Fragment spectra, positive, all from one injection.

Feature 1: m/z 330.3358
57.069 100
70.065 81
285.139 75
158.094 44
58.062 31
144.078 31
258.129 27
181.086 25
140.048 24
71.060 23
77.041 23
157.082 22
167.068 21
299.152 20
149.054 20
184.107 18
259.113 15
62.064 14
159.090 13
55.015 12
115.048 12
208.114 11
Ion formula probably C20H44NO2+. Much of the strong signal is not assigned to this ion. RT = 2.4 min

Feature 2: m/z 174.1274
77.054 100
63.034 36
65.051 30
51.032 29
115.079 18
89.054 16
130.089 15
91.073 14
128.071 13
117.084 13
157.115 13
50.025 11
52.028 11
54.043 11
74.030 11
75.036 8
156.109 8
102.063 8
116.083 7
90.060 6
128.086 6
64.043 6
The ion is C12H16N+. A better scan would help confirm this. Much of the strong signal is not assigned to this ion. RT = 2.5 min

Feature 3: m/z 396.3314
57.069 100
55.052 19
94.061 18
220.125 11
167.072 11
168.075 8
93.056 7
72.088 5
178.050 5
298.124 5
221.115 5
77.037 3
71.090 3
Ion C20H46NO6+, likely [M+NH4]+ of C20H42O6; structure open. A better scan would help confirm this. (p = 0.72). RT = 2.3 min.
Ranked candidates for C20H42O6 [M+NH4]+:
- 2-[2-[2-[2-(2-decoxyethoxy)ethoxy]ethoxy]ethoxy]ethanol, CCCCCCCCCCOCCOCCOCCOCCOCCO, p=0.27
- CCCCCCC(C)CCOCCOCCOCCOCCOCCO, p=0.04
- other, p=0.69
Fragment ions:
- 57.069 C4H9+

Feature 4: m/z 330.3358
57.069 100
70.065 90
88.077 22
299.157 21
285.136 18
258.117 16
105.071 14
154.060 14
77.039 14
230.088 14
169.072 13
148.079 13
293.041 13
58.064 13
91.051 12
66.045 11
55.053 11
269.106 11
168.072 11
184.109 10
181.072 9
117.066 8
Ion formula probably C20H44NO2+. (p = 0.90). RT = 2.4 min.
Fragment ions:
- 55.053 C4H7+
- 57.069 C4H9+

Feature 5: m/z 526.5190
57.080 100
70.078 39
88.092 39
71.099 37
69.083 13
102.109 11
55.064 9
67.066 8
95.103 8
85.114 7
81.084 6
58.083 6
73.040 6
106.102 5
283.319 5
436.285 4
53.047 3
The ion is C33H68NO3+. A better scan would help confirm this. Much of the strong signal is not assigned to this ion. RT = 2.5 min

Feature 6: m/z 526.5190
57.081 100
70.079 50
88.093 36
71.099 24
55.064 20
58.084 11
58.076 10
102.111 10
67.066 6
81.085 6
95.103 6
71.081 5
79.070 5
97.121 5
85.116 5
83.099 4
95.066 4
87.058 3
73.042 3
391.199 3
The ion is C33H68NO3+. A better scan would help confirm this. Much of the strong signal is not assigned to this ion. RT = 2.5 min

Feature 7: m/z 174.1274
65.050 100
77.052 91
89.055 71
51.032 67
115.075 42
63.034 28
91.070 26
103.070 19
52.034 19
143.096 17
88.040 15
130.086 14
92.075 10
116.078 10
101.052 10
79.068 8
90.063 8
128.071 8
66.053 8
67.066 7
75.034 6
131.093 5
The ion is C12H16N+. A better scan would help confirm this. Much of the strong signal is not assigned to this ion. RT = 2.5 min

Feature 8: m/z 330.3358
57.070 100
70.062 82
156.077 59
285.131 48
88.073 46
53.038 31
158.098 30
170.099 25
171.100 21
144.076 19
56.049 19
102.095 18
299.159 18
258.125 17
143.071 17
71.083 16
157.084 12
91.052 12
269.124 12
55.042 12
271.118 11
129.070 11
The ion is C20H44NO2+. Much of the strong signal is not assigned to this ion. RT = 2.4 min

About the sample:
Organism: Antarctic bacteria
MS platform: Agilent QTOF
Study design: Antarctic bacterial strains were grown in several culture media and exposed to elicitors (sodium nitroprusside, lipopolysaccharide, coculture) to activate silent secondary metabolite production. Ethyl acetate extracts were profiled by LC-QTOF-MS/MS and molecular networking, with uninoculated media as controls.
Treatment: sodium nitroprusside (SNP)
Medium: M2
Data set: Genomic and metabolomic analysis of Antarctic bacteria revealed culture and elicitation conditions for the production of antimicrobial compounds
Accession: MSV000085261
